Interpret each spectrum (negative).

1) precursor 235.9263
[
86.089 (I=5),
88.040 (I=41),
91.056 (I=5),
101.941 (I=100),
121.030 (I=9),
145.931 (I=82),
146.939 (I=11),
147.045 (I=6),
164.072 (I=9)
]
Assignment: Reads as inorganic or metal-containing ion. RT = 4.0 min CE 30.

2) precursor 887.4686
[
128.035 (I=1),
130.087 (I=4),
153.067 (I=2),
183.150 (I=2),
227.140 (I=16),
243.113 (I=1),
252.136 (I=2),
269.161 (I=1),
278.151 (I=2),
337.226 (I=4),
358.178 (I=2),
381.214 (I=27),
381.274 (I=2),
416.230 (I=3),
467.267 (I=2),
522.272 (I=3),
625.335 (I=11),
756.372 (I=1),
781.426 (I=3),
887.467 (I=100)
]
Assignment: Tentatively CCC(C)C(NC(=O)C1CCCN1C(=O)CNC(=O)C1CCCN1C(=O)C(Cc1ccccc1)NC(=O)C1CCCN1C(=O)C(Cc1ccc(O)cc1)NC(=O)C(N)C(C)C)C(=O)O or a related isomer (C46H64N8O10, [M-H]-). Class: Carboxylic acids and derivatives. RT = 4.0 min CE 30.
Possible structures for C46H64N8O10 [M-H]- (probability): 31% CCC(C)C(NC(=O)C1CCCN1C(=O)CNC(=O)C1CCCN1C(=O)C(Cc1ccccc1)NC(=O)C1CCCN1C(=O)C(Cc1ccc(O)cc1)NC(=O)C(N)C(C)C)C(=O)O; 69% not listed

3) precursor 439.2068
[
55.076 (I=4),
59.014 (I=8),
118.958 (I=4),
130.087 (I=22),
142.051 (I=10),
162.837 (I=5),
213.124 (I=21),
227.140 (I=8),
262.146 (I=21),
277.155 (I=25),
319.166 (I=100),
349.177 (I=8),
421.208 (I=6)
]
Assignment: Losses from the precursor: C6H10O5 to 277.155. Fragments with one fitting formula: 142.051 C6H8NO3-, 130.087 C6H12NO2-, 59.014 C2H3O2-. No confident formula. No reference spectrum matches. RT = 4.0 min CE 30.

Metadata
Organism: Lacticaseibacillus casei
Instrument: Thermo Orbitrap Exploris 120
Preparation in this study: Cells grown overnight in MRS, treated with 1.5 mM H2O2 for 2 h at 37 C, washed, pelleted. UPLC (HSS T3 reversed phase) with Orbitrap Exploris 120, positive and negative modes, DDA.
Run details: dose: 1.5 mM; method: negative ion mode, reversed phase; genotype: wild type; treatment: hydrogen peroxide oxidative stress; medium: MRS; time: 2 hours; material: bacterial cells
Project: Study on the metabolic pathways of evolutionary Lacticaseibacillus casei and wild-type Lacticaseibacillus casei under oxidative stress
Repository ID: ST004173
